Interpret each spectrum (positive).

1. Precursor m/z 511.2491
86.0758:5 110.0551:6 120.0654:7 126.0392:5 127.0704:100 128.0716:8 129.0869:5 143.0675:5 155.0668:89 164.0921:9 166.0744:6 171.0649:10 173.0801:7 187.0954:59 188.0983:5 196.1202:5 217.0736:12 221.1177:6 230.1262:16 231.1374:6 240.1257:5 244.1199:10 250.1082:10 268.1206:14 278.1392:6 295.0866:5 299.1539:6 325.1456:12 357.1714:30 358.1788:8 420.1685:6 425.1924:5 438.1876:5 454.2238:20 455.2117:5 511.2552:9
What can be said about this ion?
Likely formula C22H34N6O8 ([M+H]+, ion C22H35N6O8+). This scan alone may not settle the call. RT 71 s.
Ranked candidates for C22H34N6O8 [M+H]+: CC(NC(=O)C1CCCN1C(=O)CNC(=O)C1CC(O)CN1C(=O)C1CCCN1C(=O)CN)C(=O)O (40%); something else (60%)
Annotated peaks: 120.0654 = C4H10NO3+; 126.0392 = C2H8NO5+; 171.0649 = C8H11O4+; 173.0801 = C8H13O4+; 196.1202 = C8H14N5O+; 217.0736 = C12H11NO3+•; 221.1177 = C13H17O3+; 231.1374 = C15H19O2+; 244.1199 = C12H14N5O+; 295.0866 = C8H15N4O8+; 325.1456 = C9H21N6O7+; 438.1876 = C20H28N3O8+; 455.2117 = C20H31N4O8+; 511.2552 = C22H35N6O8+ (precursor)

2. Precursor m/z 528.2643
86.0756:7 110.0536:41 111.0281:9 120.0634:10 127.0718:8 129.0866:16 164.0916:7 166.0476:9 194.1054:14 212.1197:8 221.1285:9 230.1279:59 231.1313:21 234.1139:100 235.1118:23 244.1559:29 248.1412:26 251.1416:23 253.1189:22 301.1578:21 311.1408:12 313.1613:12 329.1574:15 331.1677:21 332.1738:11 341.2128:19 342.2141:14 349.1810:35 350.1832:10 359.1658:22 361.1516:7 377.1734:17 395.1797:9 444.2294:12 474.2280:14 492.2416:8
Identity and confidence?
Best ion formula, uncertain: C23H38N5O9+. This scan alone may not settle the call. RT 72 s.
Annotated peaks: 111.0281 = C2H7O5+; 164.0916 = C6H14NO4+; 194.1054 = C10H14N2O2+•; 221.1285 = C12H17N2O2+; 230.1279 = C13H16N3O+; 234.1139 = C16H14N2+•; 235.1118 = C17H15O+; 244.1559 = C13H18N5+; 248.1412 = C15H20O3+•; 253.1189 = C12H17N2O4+; 313.1613 = C11H25N2O8+; 329.1574 = C14H23N3O6+•; 331.1677 = C21H21N3O+•; 377.1734 = C22H23N3O3+•

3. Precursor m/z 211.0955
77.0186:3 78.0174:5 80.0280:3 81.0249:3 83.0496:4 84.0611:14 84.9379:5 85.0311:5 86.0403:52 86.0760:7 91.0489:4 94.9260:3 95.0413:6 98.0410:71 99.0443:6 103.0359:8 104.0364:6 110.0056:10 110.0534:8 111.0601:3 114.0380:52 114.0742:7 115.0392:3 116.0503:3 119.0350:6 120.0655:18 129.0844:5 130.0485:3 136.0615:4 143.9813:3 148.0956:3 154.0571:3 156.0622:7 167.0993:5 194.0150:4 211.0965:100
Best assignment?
Low-mass fragments fit 83.0496 C5H7O+. No formula scored well. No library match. RT 74 s.

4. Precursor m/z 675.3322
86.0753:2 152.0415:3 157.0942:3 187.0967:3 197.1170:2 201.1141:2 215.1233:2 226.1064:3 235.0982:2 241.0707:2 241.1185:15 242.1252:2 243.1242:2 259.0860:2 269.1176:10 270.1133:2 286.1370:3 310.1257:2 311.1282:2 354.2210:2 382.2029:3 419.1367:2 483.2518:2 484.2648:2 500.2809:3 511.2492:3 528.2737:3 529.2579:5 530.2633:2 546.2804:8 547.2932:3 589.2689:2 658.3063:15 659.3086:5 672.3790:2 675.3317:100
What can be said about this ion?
Likely formula C27H46N8O12 ([M+H]+, ion C27H47N8O12+). This scan alone may not settle the call. RT 79 s.
Ranked candidates for C27H46N8O12 [M+H]+: CC(C)CC(NC(=O)C(CCC(=O)O)NC(=O)C(N)CCCN=C(N)N)C(=O)NC(CCC(=O)O)C(=O)NC(CCC(=O)O)C(=O)O (13%); CCC(C)C(NC(=O)C(CCC(=O)O)NC(=O)C(N)CCCNC(=N)N)C(=O)NC(CCC(=O)O)C(=O)NC(CCC(=O)O)C(=O)O (in silico) (4%); something else (83%)
Annotated peaks: 197.1170 = C11H17O3+; 201.1141 = C11H13N4+; 226.1064 = C11H16NO4+; 235.0982 = C14H11N4+; 242.1252 = C9H16N5O3+; 259.0860 = C17H11N2O+; 269.1176 = C17H17O3+; 270.1133 = C16H16NO3+; 382.2029 = C12H28N7O7+; 419.1367 = C10H23N6O12+; 483.2518 = C16H35N8O9+; 528.2737 = C21H42N3O12+; 529.2579 = C17H37N8O11+; 547.2932 = C19H43N6O12+; 589.2689 = C25H41N4O12+; 658.3063 = C27H44N7O12+; 675.3317 = C27H47N8O12+ (precursor)

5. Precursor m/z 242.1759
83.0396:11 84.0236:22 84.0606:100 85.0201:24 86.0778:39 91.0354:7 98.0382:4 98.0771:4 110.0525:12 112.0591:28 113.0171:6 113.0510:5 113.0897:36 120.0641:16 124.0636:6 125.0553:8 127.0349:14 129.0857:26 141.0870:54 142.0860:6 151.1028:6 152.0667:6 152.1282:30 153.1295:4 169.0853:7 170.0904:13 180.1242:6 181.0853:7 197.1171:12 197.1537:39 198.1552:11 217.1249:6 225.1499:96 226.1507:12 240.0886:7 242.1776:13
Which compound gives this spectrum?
Best ion formula, uncertain: C13H24NO3+. Much of the strong signal is not assigned to this ion. RT 80 s.

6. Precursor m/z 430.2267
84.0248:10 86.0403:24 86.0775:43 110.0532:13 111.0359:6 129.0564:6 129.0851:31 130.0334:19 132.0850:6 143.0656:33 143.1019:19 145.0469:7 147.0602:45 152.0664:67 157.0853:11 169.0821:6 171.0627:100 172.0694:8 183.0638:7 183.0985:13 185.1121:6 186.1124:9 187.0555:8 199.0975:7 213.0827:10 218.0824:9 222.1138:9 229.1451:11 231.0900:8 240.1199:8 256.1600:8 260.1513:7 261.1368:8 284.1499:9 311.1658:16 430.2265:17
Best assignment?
Best ion formula, uncertain: C18H32N5O7+. This scan alone may not settle the call. RT 83 s.

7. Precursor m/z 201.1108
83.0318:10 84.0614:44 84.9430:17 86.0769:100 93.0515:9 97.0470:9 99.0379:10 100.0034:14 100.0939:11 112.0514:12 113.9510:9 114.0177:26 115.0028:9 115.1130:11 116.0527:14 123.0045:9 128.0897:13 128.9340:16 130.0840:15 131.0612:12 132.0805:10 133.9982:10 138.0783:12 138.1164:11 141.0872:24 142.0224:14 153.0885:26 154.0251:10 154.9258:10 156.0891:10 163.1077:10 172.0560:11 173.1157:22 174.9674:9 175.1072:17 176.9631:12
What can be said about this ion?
Precursor loses CO to 173.1157. Low-mass fragments fit 132.0805 C9H10N+, 115.0028 C4H3O4+. No formula scored well. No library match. RT 86 s.

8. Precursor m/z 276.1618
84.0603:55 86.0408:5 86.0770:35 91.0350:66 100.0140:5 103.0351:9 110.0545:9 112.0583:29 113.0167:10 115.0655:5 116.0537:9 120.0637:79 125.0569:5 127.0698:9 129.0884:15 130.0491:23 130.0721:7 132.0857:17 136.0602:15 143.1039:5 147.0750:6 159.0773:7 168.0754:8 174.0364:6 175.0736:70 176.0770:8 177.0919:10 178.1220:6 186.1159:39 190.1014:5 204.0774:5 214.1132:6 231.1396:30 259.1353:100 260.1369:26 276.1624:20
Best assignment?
Precursor loses NH3 to 259.1353, CH3NO to 231.1396. Low-mass fragments fit 130.0491 C5H8NO3+. No formula scored well. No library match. RT 87 s.

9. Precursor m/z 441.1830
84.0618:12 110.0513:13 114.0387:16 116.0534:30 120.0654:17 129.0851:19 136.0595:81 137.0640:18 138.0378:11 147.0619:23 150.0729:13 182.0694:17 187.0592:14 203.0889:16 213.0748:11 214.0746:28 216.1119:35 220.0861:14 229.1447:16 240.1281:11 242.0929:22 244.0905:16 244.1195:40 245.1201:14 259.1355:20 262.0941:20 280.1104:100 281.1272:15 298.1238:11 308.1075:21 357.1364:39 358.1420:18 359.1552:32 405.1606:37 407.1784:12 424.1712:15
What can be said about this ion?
Precursor loses 2 H2O to 405.1606. Low-mass fragments fit 120.0654 C4H10NO3+. No formula scored well. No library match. RT 87 s.

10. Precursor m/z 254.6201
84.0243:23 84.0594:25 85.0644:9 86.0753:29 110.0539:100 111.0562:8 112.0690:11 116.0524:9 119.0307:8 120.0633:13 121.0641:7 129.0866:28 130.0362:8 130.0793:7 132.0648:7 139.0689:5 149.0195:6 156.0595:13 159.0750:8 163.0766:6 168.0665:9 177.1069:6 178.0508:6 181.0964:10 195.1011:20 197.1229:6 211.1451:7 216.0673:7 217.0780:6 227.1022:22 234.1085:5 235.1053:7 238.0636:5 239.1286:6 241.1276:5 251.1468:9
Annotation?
No formula scored well. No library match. RT 88 s.

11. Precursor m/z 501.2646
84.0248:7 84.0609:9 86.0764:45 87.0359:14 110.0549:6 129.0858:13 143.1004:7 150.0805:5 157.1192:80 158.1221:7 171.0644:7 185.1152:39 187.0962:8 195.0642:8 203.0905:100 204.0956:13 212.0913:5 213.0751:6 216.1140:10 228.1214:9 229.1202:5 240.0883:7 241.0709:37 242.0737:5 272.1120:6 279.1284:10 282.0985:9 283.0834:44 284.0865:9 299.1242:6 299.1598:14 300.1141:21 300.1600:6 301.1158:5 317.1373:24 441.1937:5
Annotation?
Best ion formula, uncertain: C21H37N6O8+. This scan alone may not settle the call. RT 89 s.
Ranked candidates for C21H36N6O8 [M+H]+: CC(C)CC(NC(=O)C(C)N)C(=O)NC(CC(N)=O)C(=O)NC(CO)C(=O)N1CCCC1C(=O)O (10%); CCC(C)C(N)C(=O)NC(C)C(=O)NCC(=O)NCC(=O)N1CCCC1C(=O)NC(CO)C(=O)O (6%); something else (84%)
Annotated peaks: 171.0644 = C8H11O4+; 185.1152 = C6H13N6O+; 187.0962 = C9H15O4+; 203.0905 = C9H15O5+; 212.0913 = C10H14NO4+; 213.0751 = C10H13O5+; 216.1140 = C12H14N3O+; 229.1202 = C11H13N6+; 240.0883 = C12H10N5O+; 272.1120 = C12H18NO6+; 279.1284 = C9H19N4O6+; 282.0985 = C13H16NO6+; 299.1242 = C13H19N2O6+; 299.1598 = C14H23N2O5+; 300.1141 = C7H18N5O8+; 300.1600 = C18H22NO3+

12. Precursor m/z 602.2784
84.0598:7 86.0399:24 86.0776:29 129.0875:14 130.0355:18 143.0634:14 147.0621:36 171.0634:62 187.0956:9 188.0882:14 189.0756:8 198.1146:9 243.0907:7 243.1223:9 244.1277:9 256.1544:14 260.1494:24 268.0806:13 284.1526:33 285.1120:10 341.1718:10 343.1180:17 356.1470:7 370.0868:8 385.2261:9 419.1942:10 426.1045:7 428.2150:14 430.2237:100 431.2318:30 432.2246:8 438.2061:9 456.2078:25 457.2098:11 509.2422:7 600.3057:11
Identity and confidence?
Likely formula C24H39N7O11 ([M+H]+, ion C24H40N7O11+). This scan alone may not settle the call. RT 91 s.
Annotated peaks: 187.0956 = C9H15O4+; 189.0756 = C8H13O5+; 243.0907 = C17H11N2+; 243.1223 = C12H19O5+; 268.0806 = C12H14NO6+; 284.1526 = C17H20N2O2+•; 341.1718 = C16H25N2O6+; 426.1045 = C18H20NO11+; 430.2237 = C13H32N7O9+; 456.2078 = C19H30N5O8+; 509.2422 = C20H37N4O11+

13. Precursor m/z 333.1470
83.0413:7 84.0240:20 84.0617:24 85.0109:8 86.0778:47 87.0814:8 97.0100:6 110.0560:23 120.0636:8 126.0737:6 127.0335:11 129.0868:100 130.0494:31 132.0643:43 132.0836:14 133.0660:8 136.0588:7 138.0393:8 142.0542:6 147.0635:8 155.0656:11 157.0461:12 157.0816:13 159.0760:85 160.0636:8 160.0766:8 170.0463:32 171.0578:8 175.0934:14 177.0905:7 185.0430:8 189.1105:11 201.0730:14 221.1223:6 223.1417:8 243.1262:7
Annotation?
Low-mass fragments fit 159.0760 C6H11N2O3+, 130.0494 C5H8NO3+. No formula scored well. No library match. RT 93 s.

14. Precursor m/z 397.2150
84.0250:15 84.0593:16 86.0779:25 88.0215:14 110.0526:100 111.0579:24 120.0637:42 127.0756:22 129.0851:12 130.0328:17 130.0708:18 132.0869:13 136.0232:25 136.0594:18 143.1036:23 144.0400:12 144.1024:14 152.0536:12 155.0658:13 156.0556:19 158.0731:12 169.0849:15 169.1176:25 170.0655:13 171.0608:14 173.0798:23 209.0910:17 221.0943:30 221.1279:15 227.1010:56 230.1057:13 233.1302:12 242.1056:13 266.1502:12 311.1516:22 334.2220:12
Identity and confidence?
Low-mass fragments fit 144.1024 C7H14NO2+, 127.0756 C7H11O2+. No formula scored well. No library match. RT 93 s.

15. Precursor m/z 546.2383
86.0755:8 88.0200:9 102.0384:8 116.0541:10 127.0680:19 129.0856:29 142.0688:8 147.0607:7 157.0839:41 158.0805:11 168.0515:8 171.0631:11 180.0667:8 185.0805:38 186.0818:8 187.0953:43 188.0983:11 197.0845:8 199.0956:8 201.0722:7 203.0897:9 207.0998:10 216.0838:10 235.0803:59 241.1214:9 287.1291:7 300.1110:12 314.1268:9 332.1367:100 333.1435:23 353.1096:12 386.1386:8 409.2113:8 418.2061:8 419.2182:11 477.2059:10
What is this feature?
Best ion formula, uncertain: C22H36N5O11+. This scan alone may not settle the call. RT 94 s.
Annotated peaks: 158.0805 = C7H12NO3+; 168.0515 = C5H6N5O2+; 171.0631 = C6H9N3O3+•; 185.0805 = C9H13O4+; 199.0956 = C10H15O4+; 201.0722 = C4H13N2O7+; 216.0838 = C4H14N3O7+; 235.0803 = C9H15O7+; 241.1214 = C16H17O2+; 300.1110 = C16H16N2O4+•; 332.1367 = C17H20N2O5+•; 333.1435 = C17H21N2O5+; 386.1386 = C12H24N3O11+; 419.2182 = C20H29N5O5+•; 477.2059 = C20H33N2O11+

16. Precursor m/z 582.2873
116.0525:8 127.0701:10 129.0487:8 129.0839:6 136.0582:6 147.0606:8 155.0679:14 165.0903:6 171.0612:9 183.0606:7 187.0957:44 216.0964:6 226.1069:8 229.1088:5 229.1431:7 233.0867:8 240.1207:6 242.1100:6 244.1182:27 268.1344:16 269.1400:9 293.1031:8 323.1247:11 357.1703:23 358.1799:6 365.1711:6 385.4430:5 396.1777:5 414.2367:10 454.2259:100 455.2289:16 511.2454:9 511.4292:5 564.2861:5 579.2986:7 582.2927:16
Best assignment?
Best ion formula, uncertain: C25H40N7O9+. This scan alone may not settle the call. RT 96 s.
Ranked candidates for C25H39N7O9 [M+H]+: CC(N)C(=O)NCC(=O)N1CCCC1C(=O)N1CC(O)CC1C(=O)NCC(=O)N1CCCC1C(=O)NC(C)C(=O)O (in silico) (10%); something else (90%)
Annotated peaks: 165.0903 = C10H13O2+; 171.0612 = C3H11N2O6+; 183.0606 = C4H11N2O6+; 187.0957 = C9H15O4+; 226.1069 = C11H16NO4+; 229.1088 = C12H13N4O+; 229.1431 = C12H21O4+; 240.1207 = C8H14N7O2+; 242.1100 = C5H16N5O6+; 268.1344 = C17H18NO2+; 269.1400 = C15H17N4O+; 323.1247 = C15H19N2O6+; 365.1711 = C18H25N2O6+; 396.1777 = C18H26N3O7+; 454.2259 = C15H32N7O9+; 582.2927 = C25H40N7O9+ (precursor)

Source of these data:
Acquired on: maXis
Preparation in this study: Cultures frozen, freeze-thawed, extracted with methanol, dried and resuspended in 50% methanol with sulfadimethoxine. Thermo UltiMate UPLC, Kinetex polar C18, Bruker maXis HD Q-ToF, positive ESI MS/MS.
Extract: methanol
Method: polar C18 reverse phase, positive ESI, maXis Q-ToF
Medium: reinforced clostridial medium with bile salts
Strain: Prevotella buccae D17
Run type: medium control
Time: 72 h anaerobic incubation
Title: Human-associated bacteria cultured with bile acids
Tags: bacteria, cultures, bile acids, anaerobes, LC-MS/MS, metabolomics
